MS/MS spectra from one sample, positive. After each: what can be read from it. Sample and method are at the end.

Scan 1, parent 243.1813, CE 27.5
(243.1811,100) [C11H23N4O2+ precursor], (70.0658,50) [C4H8N+ (loss of C7H15N3O2)], (116.0707,45) [C5H10NO2+ (loss of C6H13N3)], (69.0706,32) [C5H9+ (loss of C6H14N4O2)], (86.0969,30) [C5H12N+ (loss of C6H11N3O2)], (60.0564,29), (175.1189,22) [C6H15N4O2+ (loss of C5H8)], (84.0450,17) [C4H6NO+ (loss of C7H17N3O)], (158.0921,16) [C6H12N3O2+ (loss of C5H11N)], (198.1599,14) [C10H20N3O+ (loss of CH3NO)]
-> [M+H]+ of C11H22N4O2; best candidate, uncertain: CC(C)=CCN=C(N)NCCCC(N)C(=O)O. Likely class: Carboxylic acids and derivatives.
Candidates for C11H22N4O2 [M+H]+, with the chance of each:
CC(C)=CCN=C(N)NCCCC(N)C(=O)O: 0.66
none of these: 0.34

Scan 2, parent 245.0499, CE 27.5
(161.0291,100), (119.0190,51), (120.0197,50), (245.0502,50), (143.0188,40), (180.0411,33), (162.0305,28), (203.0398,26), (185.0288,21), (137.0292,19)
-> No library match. No confident formula. Losses from the precursor: C2H2O to 203.0398, C2H4O2 to 185.0288.

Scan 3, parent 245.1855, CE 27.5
(86.0969,100) [C5H12N+ (loss of C7H13NO3)], (245.1855,6) [C12H25N2O3+ precursor], (132.1018,3)
-> [M+H]+ of C12H24N2O3; a weak lead is Leucylleucine, CC(C)CC(N)C(=O)NC(CC(C)C)C(=O)O or something close to it. Likely class: Carboxylic acids and derivatives.
Candidates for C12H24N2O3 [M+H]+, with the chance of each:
Leucylleucine, CC(C)CC(N)C(=O)NC(CC(C)C)C(=O)O: 0.53
H-Leu-Ile-OH, CCC(C)C(NC(=O)C(N)CC(C)C)C(=O)O: 0.07
H-Ile-Leu-OH, CCC(C)C(N)C(=O)NC(CC(C)C)C(=O)O: 0.04
none of these: 0.36

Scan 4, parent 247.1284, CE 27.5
(72.0814,100) [C4H10N+ valine immonium], (118.0862,53) [C5H12NO2+ (piece *NC(C(=O)O)C(C)C)], (84.0449,52) [C4H6NO+ (loss of C6H13NO4)], (86.0969,27) [C5H12N+ (loss of C5H7NO5)], (184.0963,22) [C9H14NO3+ (loss of CH5NO2)], (247.1281,17) [C10H19N2O5+ precursor], (130.0497,15) [C5H8NO3+ (piece *C(=O)CCC(N)C(=O)O)], (230.1019,10) [C10H16NO5+ (loss of NH3)], (156.1018,6) [C8H14NO2+ (loss of C2H5NO3)], (55.0550,4) [C4H7+ (loss of C6H12N2O5)]
-> [M+H]+ of C10H18N2O5, probably gamma-glutamylvaline, CC(C)C(NC(=O)CCC(N)C(=O)O)C(=O)O. Likely class: Carboxylic acids and derivatives.
Candidates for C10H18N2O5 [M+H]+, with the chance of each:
gamma-glutamylvaline, CC(C)C(NC(=O)CCC(N)C(=O)O)C(=O)O: 0.71
2-amino-5-[[(1S)-1-carboxybutyl]amino]-5-oxopentanoic acid, CCCC(NC(=O)CCC(N)C(=O)O)C(=O)O: 0.04
none of these: 0.25

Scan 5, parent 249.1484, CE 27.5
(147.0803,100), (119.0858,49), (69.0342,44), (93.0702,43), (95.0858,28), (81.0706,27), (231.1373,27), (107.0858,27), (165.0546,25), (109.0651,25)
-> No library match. No confident formula. Losses from the precursor: H2O to 231.1373. Fragments with one fitting formula: 119.0858 C9H11+, 109.0651 C7H9O+, 107.0858 C8H11+, 95.0858 C7H11+, 93.0702 C7H9+, 81.0706 C6H9+, 69.0342 C4H5O+.

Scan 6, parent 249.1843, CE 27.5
(249.1839,100) [C16H25O2+ precursor], (193.1219,77) [C12H17O2+ (piece *c1cc(C(C)=O)cc(C(C)(C)C)c1O)], (57.0707,25) [C4H9+ (piece *C(C)(C)C)], (137.0595,16) [C8H9O2+ (loss of C8H16)]
-> [M+H]+ of C16H24O2, probably 3',5'-Bis(tert-butyl)-4'-hydroxyacetophenone, CC(=O)c1cc(C(C)(C)C)c(O)c(C(C)(C)C)c1.
Candidates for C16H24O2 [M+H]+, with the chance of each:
3',5'-Bis(tert-butyl)-4'-hydroxyacetophenone, CC(=O)c1cc(C(C)(C)C)c(O)c(C(C)(C)C)c1: 0.76
1-(3,5-ditert-butyl-2-hydroxyphenyl)ethanone, CC(=O)c1cc(C(C)(C)C)cc(C(C)(C)C)c1O: 0.03
7-tert-butyl-2,2,8-trimethyl-3,4-dihydrochromen-6-ol, Cc1c2c(cc(O)c1C(C)(C)C)CCC(C)(C)O2: 0.03
none of these: 0.18

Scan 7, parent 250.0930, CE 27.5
(136.0616,100) [C5H6N5+ (loss of C5H6O3)], (250.0923,16) [C10H12N5O3+ precursor]
-> C10H12N5O3+; most likely C10H11N5O3 as [M+H]+. No structure assigned.
Candidates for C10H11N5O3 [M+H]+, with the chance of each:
Nc1ncnc2c1ncn2C1OC(CO)C2OC21: 0.27
2-(6-aminopurin-9-yl)-5-methylideneoxolane-3,4-diol, C=C1OC(n2cnc3c(N)ncnc32)C(O)C1O: 0.06
Nc1ncnc2c1ncn2C1OC(CO)C1C=O: 0.05
none of these: 0.62

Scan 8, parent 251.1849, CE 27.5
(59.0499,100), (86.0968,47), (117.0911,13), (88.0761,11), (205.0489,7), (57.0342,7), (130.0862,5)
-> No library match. No confident formula. Fragments with one fitting formula: 117.0911 C6H13O2+, 88.0761 C4H10NO+, 86.0968 C5H12N+. Often a marker: 86.0968 (leucine or isoleucine immonium); isomers are possible.

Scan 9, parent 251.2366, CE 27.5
(251.2361,100) [C17H31O+ precursor], (81.0704,86) [C6H9+ (loss of C11H22O)], (95.0858,82) [C7H11+ (loss of C10H20O)], (67.0549,65) [C5H7+ (loss of C12H24O)], (69.0704,54) [C5H9+ (loss of C12H22O)], (109.1014,51) [C8H13+ (loss of C9H18O)], (169.1590,46) [C11H21O+ (loss of C6H10)], (57.0707,30) [C4H9+ (loss of C13H22O)], (57.0344,28) [C3H5O+ (loss of C14H26)], (93.0701,25) [C7H9+ (loss of C10H22O)]
-> C17H31O+; most likely C17H30O as [M+H]+. No structure assigned. Likely class: Organooxygen compounds.
Candidates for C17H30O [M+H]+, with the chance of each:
CCCCCCCCC(=O)C=CC1CCCCC1 (in silico): 0.11
none of these: 0.89

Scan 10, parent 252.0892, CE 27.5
(70.0407,100), (252.0892,41) [C12H15ClN3O+ precursor], (125.0152,12) [C7H6Cl+ (loss of C5H9N3O)], (205.9872,6), (165.0462,4) [C10H10Cl+ (loss of C2H5N3O)]
-> Best ion formula, uncertain: C12H15ClN3O+. Likely class: Benzene and substituted derivatives.
Candidates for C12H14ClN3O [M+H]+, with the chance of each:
1-(4-chloro-2-ethylphenyl)-2-(1,2,4-triazol-1-yl)ethanol, CCc1cc(Cl)ccc1C(O)Cn1cncn1: 0.17
4-(4-chlorophenyl)-1-(1,2,4-triazol-1-yl)butan-2-ol, OC(CCc1ccc(Cl)cc1)Cn1cncn1: 0.05
2-(4-chlorophenyl)-1-(1,2,4-triazol-1-yl)butan-2-ol, CCC(O)(Cn1cncn1)c1ccc(Cl)cc1: 0.05
CC(O)(Cc1ccc(Cl)cc1)Cn1cncn1: 0.04
none of these: 0.69

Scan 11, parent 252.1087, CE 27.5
(136.0616,100) [C5H6N5+ (loss of C5H8O3)], (117.0547,3)
-> [M+H]+ of C10H13N5O3; best candidate, uncertain: Deoxyadenosine, Nc1ncnc2c1ncn2C1CC(O)C(CO)O1.
Candidates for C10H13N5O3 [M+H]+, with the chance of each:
Deoxyadenosine, Nc1ncnc2c1ncn2C1CC(O)C(CO)O1: 0.56
5'-deoxyadenosine, CC1OC(n2cnc3c(N)ncnc32)C(O)C1O: 0.05
none of these: 0.39

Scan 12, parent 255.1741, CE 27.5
(255.1741,100) [C18H23O+ precursor], (199.1115,51) [C14H15O+ (loss of C4H8)], (213.1264,17), (226.1352,15) [C16H18O+•], (185.1322,13) [C14H17+ (loss of C4H6O)], (81.0705,10) [C6H9+ (loss of C12H14O)], (129.0699,10) [C10H9+ (loss of C8H14O)], (143.0853,10) [C11H11+ (loss of C7H12O)], (107.0859,10) [C8H11+ (loss of C10H12O)], (95.0861,9) [C7H11+ (loss of C11H12O)]
-> Best ion formula, uncertain: C18H23O+.

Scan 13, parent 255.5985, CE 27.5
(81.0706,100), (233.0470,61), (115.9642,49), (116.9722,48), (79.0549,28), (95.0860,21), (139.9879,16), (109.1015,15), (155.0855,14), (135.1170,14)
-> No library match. No confident formula.

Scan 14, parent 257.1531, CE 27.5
(257.1533,100) [C17H21O2+ precursor], (141.0698,58) [C11H9+ (loss of C6H12O2)], (239.1063,35), (213.1271,22) [C15H17O+ (loss of C2H4O)], (155.0851,18) [C12H11+ (loss of C5H10O2)], (197.1329,14) [C15H17+ (loss of C2H4O2)], (81.0706,13) [C6H9+ (loss of C11H12O2)], (169.1011,13) [C13H13+ (loss of C4H8O2)], (183.1167,11) [C14H15+ (loss of C3H6O2)], (143.0852,11) [C11H11+ (loss of C6H10O2)]
-> Best ion formula, uncertain: C17H21O2+.

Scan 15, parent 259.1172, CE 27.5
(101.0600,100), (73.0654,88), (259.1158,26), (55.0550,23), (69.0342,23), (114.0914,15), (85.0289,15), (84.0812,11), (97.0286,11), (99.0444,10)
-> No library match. No confident formula. Fragments with one fitting formula: 114.0914 C6H12NO+, 101.0600 C5H9O2+, 99.0444 C5H7O2+, 97.0286 C5H5O2+, 85.0289 C4H5O2+, 84.0812 C5H10N+, 73.0654 C4H9O+, 69.0342 C4H5O+.

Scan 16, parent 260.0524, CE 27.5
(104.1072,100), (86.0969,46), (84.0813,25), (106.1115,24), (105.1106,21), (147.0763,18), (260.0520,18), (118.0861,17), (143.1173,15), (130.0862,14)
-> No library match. Formula candidates: C6H15NO8P+ (54% of fragment height). Fragments with one fitting formula: 118.0861 C5H12NO2+, 104.1072 C5H14NO+. Often a marker: 104.1072 (choline); isomers are possible.

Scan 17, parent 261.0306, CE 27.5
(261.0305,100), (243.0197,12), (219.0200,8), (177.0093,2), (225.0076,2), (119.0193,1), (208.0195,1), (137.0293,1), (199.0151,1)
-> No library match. Formula candidates: C13H10O4P+ (68% of fragment height). Losses from the precursor: H2O to 243.0197, C2H2O to 219.0200.

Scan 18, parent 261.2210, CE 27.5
(261.2213,100) [C18H29O+ precursor], (93.0703,71) [C7H9+ (loss of C11H20O)], (243.2102,65) [C18H27+ (loss of H2O)], (107.0860,49) [C8H11+ (loss of C10H18O)], (121.1011,42) [C9H13+ (loss of C9H16O)], (79.0549,40) [C6H7+ (loss of C12H22O)], (95.0858,35) [C7H11+ (loss of C11H18O)], (67.0549,32) [C5H7+ (loss of C13H22O)], (81.0704,28) [C6H9+ (loss of C12H20O)], (131.0856,26) [C10H11+ (loss of C8H18O)]
-> A weak lead: FA 18:3, C18H30O2, [M+H-H2O]+.

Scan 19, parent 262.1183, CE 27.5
(188.0702,100) [C11H10NO2+ (loss of C2H6N2O)], (132.0807,31) [C9H10N+ (loss of C4H6N2O3)], (146.0598,25) [C9H8NO+ (loss of C4H8N2O2)], (205.0975,21) [C11H13N2O2+ (loss of C2H3NO)], (262.1174,16) [C13H16N3O3+ precursor], (216.1125,14) [C12H14N3O+ (loss of CH2O2)], (130.0650,12) [C9H8N+ (loss of C4H8N2O3)], (159.0916,12) [C10H11N2+ (loss of C3H5NO3)], (85.0401,7) [C3H5N2O+ (loss of C10H11NO2)], (170.0596,5) [C11H8NO+ (loss of C2H8N2O2)]
-> [M+H]+ of C13H15N3O3; a weak lead is Glycyl-tryptophan, NCC(=O)NC(Cc1c[nH]c2ccccc12)C(=O)O or something close to it. Likely class: Carboxylic acids and derivatives.
Candidates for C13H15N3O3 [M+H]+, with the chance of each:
Glycyl-tryptophan, NCC(=O)NC(Cc1c[nH]c2ccccc12)C(=O)O: 0.68
none of these: 0.32

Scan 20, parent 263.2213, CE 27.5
(89.0602,100), (151.0962,42) [C6H15O4+ (loss of C8H16)], (71.0862,33) [C5H11+ (loss of C9H20O4)], (57.0707,31) [C4H9+], (189.0729,10), (95.0860,9) [C7H11+ (loss of C7H20O4)], (81.0705,7) [C6H9+ (loss of C8H22O4)], (133.0862,6), (203.0879,6), (67.0548,3)
-> [M+H]+ of C14H30O4; best candidate, uncertain: 2-[2-(2-octoxyethoxy)ethoxy]ethanol, CCCCCCCCOCCOCCOCCO. Likely class: Organooxygen compounds.
Candidates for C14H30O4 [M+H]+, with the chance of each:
2-[2-(2-octoxyethoxy)ethoxy]ethanol, CCCCCCCCOCCOCCOCCO: 0.69
2-[2-[2-(2-ethylhexoxy)ethoxy]ethoxy]ethanol, CCCCC(CC)COCCOCCOCCO: 0.04
none of these: 0.27

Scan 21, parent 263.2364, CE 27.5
(81.0705,100) [C6H9+ (loss of C12H22O)], (95.0859,97) [C7H11+ (loss of C11H20O)], (263.2363,92) [C18H31O+ precursor], (67.0549,77) [C5H7+ (loss of C13H24O)], (109.1013,60) [C8H13+ (loss of C10H18O)], (245.2256,41) [C18H29+ (loss of H2O)], (123.1168,23) [C9H15+ (loss of C9H16O)], (83.0861,23) [C6H11+ (loss of C12H20O)], (93.0703,21) [C7H9+ (loss of C11H22O)], (69.0705,19) [C5H9+ (loss of C13H22O)]
-> Composition C18H31O+; not identified further. Likely class: Fatty Acyls.

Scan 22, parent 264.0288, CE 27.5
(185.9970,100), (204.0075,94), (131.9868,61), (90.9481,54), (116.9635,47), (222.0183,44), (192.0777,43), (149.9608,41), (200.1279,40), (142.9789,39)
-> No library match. No confident formula. Losses from the precursor: C2H2O to 222.0183, C2H4O2 to 204.0075, C5H8O4 to 131.9868.

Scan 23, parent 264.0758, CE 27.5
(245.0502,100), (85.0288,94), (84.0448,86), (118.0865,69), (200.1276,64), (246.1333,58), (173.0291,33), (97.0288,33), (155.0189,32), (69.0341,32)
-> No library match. No confident formula. Fragments with one fitting formula: 118.0865 C5H12NO2+, 97.0288 C5H5O2+, 85.0288 C4H5O2+, 84.0448 C4H6NO+, 69.0341 C4H5O+. Often a marker: 84.0448 (glutamate or glutamine fragment); isomers are possible.

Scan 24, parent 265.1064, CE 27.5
(233.0803,100) [C13H13O4+ (loss of CH4O)], (187.0749,84) [C12H11O2+ (loss of C2H6O3)], (215.0694,76), (189.0906,29) [C12H13O2+ (loss of C2H4O3)], (175.0750,28) [C11H11O2+ (loss of C3H6O3)], (174.0672,28) [C11H10O2+•], (247.0961,25) [C14H15O4+ (loss of H2O)], (188.0831,19) [C12H12O2+•], (205.0488,15) [C11H9O4+ (loss of C3H8O)], (129.0698,14) [C10H9+ (loss of C4H8O5)]
-> C14H17O5+; most likely C14H16O5 as [M+H]+. No structure assigned.

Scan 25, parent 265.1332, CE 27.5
(144.0808,100) [C10H10N+ (piece *CCc1c[nH]c2ccccc12)], (105.0339,24) [C7H5O+ benzoyl], (265.1331,6) [C17H17N2O+ precursor], (248.1069,3)
-> [M+H]+ of C17H16N2O, probably N-[2-(1H-indol-3-yl)ethyl]benzamide, O=C(NCCc1c[nH]c2ccccc12)c1ccccc1. Likely class: Indoles and derivatives.
Candidates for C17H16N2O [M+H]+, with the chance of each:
N-[2-(1H-indol-3-yl)ethyl]benzamide, O=C(NCCc1c[nH]c2ccccc12)c1ccccc1: 0.73
none of these: 0.27

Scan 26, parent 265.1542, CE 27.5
(72.0814,100) [C4H10N+ (loss of C10H11NO3)], (120.0808,12) [C8H10N+ (loss of C6H11NO3)], (166.0858,12) [C9H12NO2+ (loss of C5H9NO)], (55.0551,8) [C4H7+], (177.0544,7) [C10H9O3+ (loss of C4H12N2)], (265.1551,5) [C14H21N2O3+ precursor]
-> [M+H]+ of C14H20N2O3; probably Valylphenylalanine, CC(C)C(N)C(=O)NC(Cc1ccccc1)C(=O)O or a near isomer. Likely class: Carboxylic acids and derivatives.
Candidates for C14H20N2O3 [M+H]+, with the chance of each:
Valylphenylalanine, CC(C)C(N)C(=O)NC(Cc1ccccc1)C(=O)O: 0.77
none of these: 0.23

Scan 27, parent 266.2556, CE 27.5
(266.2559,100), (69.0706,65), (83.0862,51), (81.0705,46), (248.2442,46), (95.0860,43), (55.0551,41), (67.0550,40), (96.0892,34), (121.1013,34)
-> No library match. No confident formula.

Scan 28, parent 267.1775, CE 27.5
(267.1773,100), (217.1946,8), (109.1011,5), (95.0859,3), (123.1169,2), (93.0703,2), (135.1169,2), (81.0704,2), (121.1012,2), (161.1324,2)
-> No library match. Formula candidates: C16H27OS+ (71% of fragment height). Assuming C16H27OS+: main product ions: 217.1946 C16H25+, 161.1324 C12H17+, 135.1169 C10H15+, 123.1169 C9H15+, 121.1012 C9H13+, 109.1011 C8H13+, 95.0859 C7H11+, 93.0703 C7H9+, 81.0704 C6H9+.

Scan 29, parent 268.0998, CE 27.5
(148.1119,100) [C10H14N+ (loss of C3H4O3S)], (268.0996,33) [C13H18NO3S+ precursor], (133.0885,23), (147.1040,16) [C10H13N+•], (161.0833,13) [C10H11NO+•], (189.1141,9), (78.9854,7) [CH3O2S+ (loss of C12H15NO)], (132.0806,7) [C9H10N+ (loss of C4H8O3S)], (174.0913,6) [C11H12NO+ (loss of C2H6O2S)], (171.1034,4)
-> Best ion formula, uncertain: C13H18NO3S+.

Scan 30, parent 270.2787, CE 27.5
(270.2787,100) [C17H36NO+ precursor], (102.0916,7) [C5H12NO+ (loss of C12H24)], (57.0708,4) [C4H9+], (116.1070,4) [C6H14NO+ (loss of C11H22)], (88.0762,3) [C4H10NO+ (loss of C13H26)], (71.0861,2) [C5H11+ (loss of C12H25NO)], (58.0294,2) [C2H4NO+], (100.1124,1) [C6H14N+ (loss of C11H22O)], (130.1223,1) [C7H16NO+ (loss of C10H20)], (142.1588,1) [C9H20N+ (loss of C8H16O)]
-> [M+H]+ of C17H35NO; a weak lead is Heptadecanamide, CCCCCCCCCCCCCCCCC(N)=O or something close to it. Likely class: Fatty Acyls.
Candidates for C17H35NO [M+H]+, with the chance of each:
Heptadecanamide, CCCCCCCCCCCCCCCCC(N)=O: 0.55
none of these: 0.45

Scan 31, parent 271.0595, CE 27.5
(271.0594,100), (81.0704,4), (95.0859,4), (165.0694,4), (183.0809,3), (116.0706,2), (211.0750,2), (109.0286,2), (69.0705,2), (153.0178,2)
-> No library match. No confident formula. Fragments with one fitting formula: 116.0706 C5H10NO2+, 109.0286 C6H5O2+, 81.0704 C6H9+, 69.0705 C5H9+.

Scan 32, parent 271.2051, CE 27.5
(271.2054,100) [C19H27O+ precursor], (147.0802,60) [C10H11O+ (loss of C9H16)], (109.1014,24) [C8H13+ (loss of C11H14O)], (229.1578,19), (155.0847,15) [C12H11+ (loss of C7H16O)], (81.0705,13) [C6H9+ (loss of C13H18O)], (95.0859,11) [C7H11+ (loss of C12H16O)], (189.1269,9) [C13H17O+ (loss of C6H10)], (253.2347,9), (67.0549,8) [C5H7+]
-> C19H27O+; most likely C19H26O as [M+H]+. No structure assigned.
Candidates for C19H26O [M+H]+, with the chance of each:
CC(C)c1ccc2c(c1)C(=O)CC1C(C)CCCC21C (in silico): 0.18
1,1,4a-trimethyl-7-propan-2-yl-3,4-dihydro-2H-fluoren-9-ol, CC(C)c1ccc2c(c1)C(O)=C1C(C)(C)CCCC12C: 0.05
none of these: 0.77

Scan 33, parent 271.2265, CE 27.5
(69.0706,100) [C5H9+], (95.0860,96) [C7H11+ (loss of C9H20O3)], (81.0706,85) [C6H9+ (loss of C10H22O3)], (83.0861,85) [C6H11+ (loss of C10H20O3)], (97.1015,79) [C7H13+ (loss of C9H18O3)], (55.0551,52) [C4H7+], (121.1012,49) [C9H13+ (loss of C7H18O3)], (109.1015,46) [C8H13+ (loss of C8H18O3)], (67.0549,44) [C5H7+], (217.1949,42) [C16H25+ (loss of 3 H2O)]
-> Composition C16H31O3+; not identified further. Likely class: Fatty Acyls.

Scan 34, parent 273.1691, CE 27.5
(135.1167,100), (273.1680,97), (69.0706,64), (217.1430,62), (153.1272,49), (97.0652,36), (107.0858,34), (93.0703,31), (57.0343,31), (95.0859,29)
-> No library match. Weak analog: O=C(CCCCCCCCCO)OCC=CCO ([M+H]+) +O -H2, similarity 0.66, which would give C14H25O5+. Formula candidates: C14H25O5+ (88% of fragment height). If right, neutral C14H24O5, [M+H]+. Assuming C14H25O5+: fragment formulas: 217.1430 C11H21O4+, 153.1272 C10H17O+, 135.1167 C10H15+, 107.0858 C8H11+, 97.0652 C6H9O+, 95.0859 C7H11+, 93.0703 C7H9+, 69.0706 C5H9+, 57.0343 C3H5O+.

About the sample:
Species named by the depositors: Oryza sativa
Instrument: Q Exactive
Dataset: Reference metabolome of Oryza sativa, several tissues, redundant spectra removed
